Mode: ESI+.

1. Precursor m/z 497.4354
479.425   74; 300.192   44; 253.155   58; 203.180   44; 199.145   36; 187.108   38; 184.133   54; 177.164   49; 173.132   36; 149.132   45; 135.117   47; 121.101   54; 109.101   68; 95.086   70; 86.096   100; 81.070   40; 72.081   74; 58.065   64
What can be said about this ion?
Neutral losses: H2O to 479.425. Fragments with one fitting formula: 173.132 C13H17+, 149.132 C11H17+, 109.101 C8H13+, 95.086 C7H11+, 86.096 C5H12N+, 81.070 C6H9+, 72.081 C4H10N+, 58.065 C3H8N+. Often a marker: 86.096 (leucine or isoleucine immonium); isomers are possible. Formula: undetermined. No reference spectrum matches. RT = 8.2 min

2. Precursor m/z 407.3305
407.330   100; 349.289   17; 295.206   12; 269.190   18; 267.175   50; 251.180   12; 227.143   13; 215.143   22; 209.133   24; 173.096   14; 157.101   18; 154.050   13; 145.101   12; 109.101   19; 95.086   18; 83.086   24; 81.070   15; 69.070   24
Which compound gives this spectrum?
Ion formula probably C29H43O+. The call may need more than this one scan. (p = 0.68). RT = 8.2 min.
Annotated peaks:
407.330 precursor
349.289 C26H37+ (C3H6O lost)
295.206 C21H27O+ (C8H16 lost)
269.190 C19H25O+ (C10H18 lost)
267.175 C19H23O+ (C10H20 lost)
251.180 C19H23+ (C10H20O lost)
227.143 C16H19O+ (C13H24 lost)
215.143 C15H19O+ (C14H24 lost)
209.133 C16H17+ (C13H26O lost)
173.096 C12H13O+
157.101 C12H13+
145.101 C11H13+
109.101 C8H13+
95.086 C7H11+
83.086 C6H11+
81.070 C6H9+
69.070 C5H9+

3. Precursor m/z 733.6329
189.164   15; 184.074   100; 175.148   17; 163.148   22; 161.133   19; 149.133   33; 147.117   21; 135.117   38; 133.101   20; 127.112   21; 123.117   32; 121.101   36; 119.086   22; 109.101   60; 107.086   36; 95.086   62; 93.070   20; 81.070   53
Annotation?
Fragments with one fitting formula: 163.148 C12H19+, 161.133 C12H17+, 149.133 C11H17+, 127.112 C8H15O+, 119.086 C9H11+, 109.101 C8H13+, 107.086 C8H11+, 95.086 C7H11+, 93.070 C7H9+, 81.070 C6H9+. Formula: undetermined. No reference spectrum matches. RT = 8.2 min

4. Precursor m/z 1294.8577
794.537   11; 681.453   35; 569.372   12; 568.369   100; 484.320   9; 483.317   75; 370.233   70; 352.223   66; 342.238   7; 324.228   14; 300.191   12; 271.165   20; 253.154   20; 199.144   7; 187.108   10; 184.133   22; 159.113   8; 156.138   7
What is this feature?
Fragments with one fitting formula: 159.113 C7H15N2O2+, 156.138 C9H18NO+. Formula: undetermined. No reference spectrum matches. RT = 8.2 min

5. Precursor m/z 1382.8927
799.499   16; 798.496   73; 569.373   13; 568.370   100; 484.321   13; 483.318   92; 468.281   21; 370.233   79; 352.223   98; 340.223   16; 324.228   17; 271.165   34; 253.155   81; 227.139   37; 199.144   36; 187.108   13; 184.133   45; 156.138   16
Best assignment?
Fragments with one fitting formula: 156.138 C9H18NO+. Formula: undetermined. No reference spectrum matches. RT = 8.2 min

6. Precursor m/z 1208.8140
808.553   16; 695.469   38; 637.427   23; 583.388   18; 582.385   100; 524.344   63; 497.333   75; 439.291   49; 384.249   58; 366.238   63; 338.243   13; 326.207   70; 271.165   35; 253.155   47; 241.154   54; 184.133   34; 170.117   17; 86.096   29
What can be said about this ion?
Fragments with one fitting formula: 170.117 C9H16NO2+, 86.096 C5H12N+. Often a marker: 86.096 (leucine or isoleucine immonium); isomers are possible. Formula: undetermined. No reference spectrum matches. RT = 8.3 min

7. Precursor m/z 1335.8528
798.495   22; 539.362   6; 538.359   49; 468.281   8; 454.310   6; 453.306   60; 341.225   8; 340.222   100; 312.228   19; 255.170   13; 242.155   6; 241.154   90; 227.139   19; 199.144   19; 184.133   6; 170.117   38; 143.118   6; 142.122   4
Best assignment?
Ion formula probably C78H120NaO16+. Another ion of the same compound would help confirm this. RT = 8.3 min

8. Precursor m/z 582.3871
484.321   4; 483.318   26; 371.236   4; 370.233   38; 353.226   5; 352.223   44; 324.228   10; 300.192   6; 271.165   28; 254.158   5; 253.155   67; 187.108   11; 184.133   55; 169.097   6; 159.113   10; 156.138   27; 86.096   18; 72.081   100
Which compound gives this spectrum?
Tentative formulas, best first: C29H52N5O7+, score 0.54. The first would be C29H51N5O7 as [M+H]+. If C29H52N5O7+: assigned ions: 483.318 C24H43N4O6+, 370.233 C18H32N3O5+, 352.223 C18H30N3O4+, 324.228 C17H30N3O3+, 300.192 C14H26N3O4+, 271.165 C13H23N2O4+, 253.155 C13H21N2O3+, 187.108 C8H15N2O3+, 184.133 C10H18NO2+, 169.097 C8H13N2O2+, 159.113 C7H15N2O2+, 156.138 C9H18NO+, 86.096 C5H12N+, 72.081 C4H10N+. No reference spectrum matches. RT = 8.3 min

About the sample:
Organism or sample type: Alternaria
Acquired on: Q Exactive
Preparation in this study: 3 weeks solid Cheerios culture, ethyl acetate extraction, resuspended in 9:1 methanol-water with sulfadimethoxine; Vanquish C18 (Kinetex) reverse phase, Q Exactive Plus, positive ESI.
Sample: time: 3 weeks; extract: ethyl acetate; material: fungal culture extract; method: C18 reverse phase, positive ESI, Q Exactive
Data set: Chemical and Genetic Fungal Diversity
